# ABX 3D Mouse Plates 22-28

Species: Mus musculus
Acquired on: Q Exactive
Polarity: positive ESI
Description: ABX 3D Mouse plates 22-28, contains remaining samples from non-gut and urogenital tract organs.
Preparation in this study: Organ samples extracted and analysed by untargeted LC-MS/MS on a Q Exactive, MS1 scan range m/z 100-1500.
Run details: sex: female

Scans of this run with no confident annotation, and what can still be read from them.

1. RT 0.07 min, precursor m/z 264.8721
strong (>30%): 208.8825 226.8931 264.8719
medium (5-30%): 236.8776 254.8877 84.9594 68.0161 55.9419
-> Reads as inorganic or metal-containing ion. Estimated probability 0.80.

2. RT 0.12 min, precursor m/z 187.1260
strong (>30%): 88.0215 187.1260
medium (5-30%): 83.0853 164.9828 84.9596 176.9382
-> Ion C9H19N2S+, likely [M+H]+ of C9H18N2S; structure open. Estimated probability 0.88.
Structure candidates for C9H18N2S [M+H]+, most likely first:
- CSCC(N)=NC1CCCCC1 (in silico) (5%)
- 3-butyl-2,3,6,7-tetrahydro-1,4-thiazepin-5-amine, CCCCC1CSCCC(N)=N1 (5%)
- 3-(2-methylpropyl)-2,3,6,7-tetrahydro-1,4-thiazepin-5-amine, CC(C)CC1CSCCC(N)=N1 (4%)
- other (86%)

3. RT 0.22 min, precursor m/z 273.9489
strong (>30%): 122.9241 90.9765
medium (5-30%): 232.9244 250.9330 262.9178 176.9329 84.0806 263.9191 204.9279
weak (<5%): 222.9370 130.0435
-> Reads as inorganic or metal-containing ion. Estimated probability 0.80.

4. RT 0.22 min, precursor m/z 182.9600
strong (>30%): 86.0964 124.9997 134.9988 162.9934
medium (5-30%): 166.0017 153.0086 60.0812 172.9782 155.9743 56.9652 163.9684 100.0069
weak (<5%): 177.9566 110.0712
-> Reads as inorganic or metal-containing ion. This scan alone may not settle the call. Estimated probability 0.64.

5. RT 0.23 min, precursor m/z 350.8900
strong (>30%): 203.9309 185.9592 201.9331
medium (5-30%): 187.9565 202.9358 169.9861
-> Reads as inorganic or metal-containing ion. Estimated probability 0.80.

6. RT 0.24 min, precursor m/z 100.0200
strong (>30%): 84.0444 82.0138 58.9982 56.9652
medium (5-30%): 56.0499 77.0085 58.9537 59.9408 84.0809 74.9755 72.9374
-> No formula scored well. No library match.

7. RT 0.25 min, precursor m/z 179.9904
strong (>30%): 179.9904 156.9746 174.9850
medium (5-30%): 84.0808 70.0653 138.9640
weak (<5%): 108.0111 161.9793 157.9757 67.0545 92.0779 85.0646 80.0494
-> Reads as inorganic or metal-containing ion. This scan alone may not settle the call. Estimated probability 0.78.

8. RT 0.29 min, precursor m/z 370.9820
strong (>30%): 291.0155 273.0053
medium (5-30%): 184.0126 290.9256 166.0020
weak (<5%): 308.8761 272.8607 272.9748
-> Reads as inorganic or metal-containing ion. This scan alone may not settle the call. Estimated probability 0.71.

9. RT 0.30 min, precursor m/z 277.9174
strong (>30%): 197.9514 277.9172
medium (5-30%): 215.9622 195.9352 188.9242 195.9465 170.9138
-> Reads as inorganic or metal-containing ion. Estimated probability 0.80.

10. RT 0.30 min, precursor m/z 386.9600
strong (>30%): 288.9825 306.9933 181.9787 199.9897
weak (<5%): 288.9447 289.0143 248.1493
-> Losses from the precursor: HPO3 to 306.9933, H3PO4 to 288.9825. No formula scored well. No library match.

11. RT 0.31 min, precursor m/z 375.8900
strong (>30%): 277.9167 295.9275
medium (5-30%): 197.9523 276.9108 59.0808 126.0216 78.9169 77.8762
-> Reads as inorganic or metal-containing ion. Estimated probability 0.65.

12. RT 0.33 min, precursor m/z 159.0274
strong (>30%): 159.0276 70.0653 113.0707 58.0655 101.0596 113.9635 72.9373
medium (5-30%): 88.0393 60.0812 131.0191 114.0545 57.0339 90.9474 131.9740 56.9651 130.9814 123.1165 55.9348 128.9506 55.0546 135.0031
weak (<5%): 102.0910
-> Reads as inorganic or metal-containing ion. This scan alone may not settle the call. Estimated probability 0.78.

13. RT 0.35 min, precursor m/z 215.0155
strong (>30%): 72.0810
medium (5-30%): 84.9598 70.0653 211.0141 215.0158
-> Reads as inorganic or metal-containing ion. This scan alone may not settle the call. Estimated probability 0.78.

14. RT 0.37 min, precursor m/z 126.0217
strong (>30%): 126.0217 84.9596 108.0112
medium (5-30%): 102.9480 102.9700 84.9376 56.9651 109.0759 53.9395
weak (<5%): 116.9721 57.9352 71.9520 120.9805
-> Losses from the precursor: H2O to 108.0112. [M+H]+ of C2H7NO3S: Taurine, NCCS(=O)(=O)O.

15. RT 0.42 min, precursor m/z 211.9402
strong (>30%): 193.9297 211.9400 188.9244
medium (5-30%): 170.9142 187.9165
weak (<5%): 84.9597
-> Reads as inorganic or metal-containing ion. Estimated probability 0.80.

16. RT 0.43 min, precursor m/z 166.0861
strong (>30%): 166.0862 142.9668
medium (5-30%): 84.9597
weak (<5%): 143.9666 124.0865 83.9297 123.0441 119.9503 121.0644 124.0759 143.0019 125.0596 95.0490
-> Reads as inorganic or metal-containing ion. Estimated probability 0.80.

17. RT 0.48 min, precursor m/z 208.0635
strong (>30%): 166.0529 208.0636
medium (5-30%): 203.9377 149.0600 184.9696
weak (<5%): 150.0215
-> Losses from the precursor: C2H2O to 166.0529. Ion formula probably C7H14NO4S+. Another ion of the same compound would help confirm this. Estimated probability 0.66.

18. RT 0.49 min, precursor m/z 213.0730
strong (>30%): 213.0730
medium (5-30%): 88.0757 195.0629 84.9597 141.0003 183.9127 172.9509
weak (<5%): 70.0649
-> Losses from the precursor: H2O to 195.0629. Small ions: 70.0649 C4H8N+. No formula scored well. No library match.

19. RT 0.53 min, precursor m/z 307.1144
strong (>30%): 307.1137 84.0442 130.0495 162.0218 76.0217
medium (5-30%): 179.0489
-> Ion formula C14H20NaO6+; adduct and structure open. Another ion of the same compound would help confirm this. Some main peaks are unassigned, so the spectrum may be mixed.

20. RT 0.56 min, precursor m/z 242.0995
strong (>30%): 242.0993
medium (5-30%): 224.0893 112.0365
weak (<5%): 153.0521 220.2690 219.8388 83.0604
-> Losses from the precursor: H2O to 224.0893. Likely pantothenic acid, CC(C)(CO)C(O)C(=O)NCCC(=O)O (C9H17NO5, [M+Na]+). Estimated probability 0.82.
Structure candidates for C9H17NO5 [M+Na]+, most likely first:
- pantothenic acid, CC(C)(CO)C(O)C(=O)NCCC(=O)O (82%)
- other (18%)

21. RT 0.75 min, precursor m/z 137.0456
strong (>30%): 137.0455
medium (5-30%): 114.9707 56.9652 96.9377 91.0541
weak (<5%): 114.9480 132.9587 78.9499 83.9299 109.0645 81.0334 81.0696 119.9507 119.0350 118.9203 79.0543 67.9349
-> Losses from the precursor: H2O to 119.0350. Ion C5H5N4O+, likely [M+H]+ of C5H4N4O; structure open.

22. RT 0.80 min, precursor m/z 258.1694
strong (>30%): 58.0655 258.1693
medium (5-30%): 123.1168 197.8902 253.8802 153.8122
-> Main product ions: 123.1168 C9H15+, 58.0655 C3H8N+. Ion C13H24NO4+, likely [M+H]+ of C13H23NO4; structure open. Estimated probability 0.77.
Structure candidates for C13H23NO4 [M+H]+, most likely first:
- 4-oxo-4-(2,2,6,6-tetramethylpiperidin-4-yl)oxybutanoic acid, CC1(C)CC(OC(=O)CCC(=O)O)CC(C)(C)N1 (12%)
- COC(=O)CC(=O)OC1CC(C)(C)NC(C)(C)C1 (4%)
- other (84%)
